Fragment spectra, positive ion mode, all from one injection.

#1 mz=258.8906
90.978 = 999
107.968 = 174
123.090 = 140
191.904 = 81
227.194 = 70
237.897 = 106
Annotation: Tentative composition C7H3Cl4O2+. A better scan would help confirm this. Much of the strong signal is not assigned to this ion. RT = 587 s

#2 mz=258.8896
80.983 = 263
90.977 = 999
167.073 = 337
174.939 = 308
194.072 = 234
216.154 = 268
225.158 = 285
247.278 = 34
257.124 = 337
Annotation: Tentative composition C7H3Cl4O2+. A better scan would help confirm this. Much of the strong signal is not assigned to this ion. RT = 589 s

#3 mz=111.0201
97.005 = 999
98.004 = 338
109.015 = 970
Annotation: Tentative composition C2H8O3P+. A better scan would help confirm this. RT = 588 s

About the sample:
Species: Homo sapiens
MS platform: maXis
Treatment: personal products resumed
Clinical group: healthy
Method: C18 positive ESI, maXis Q-TOF
Time: week 9
Material: skin swab, Foot
Project: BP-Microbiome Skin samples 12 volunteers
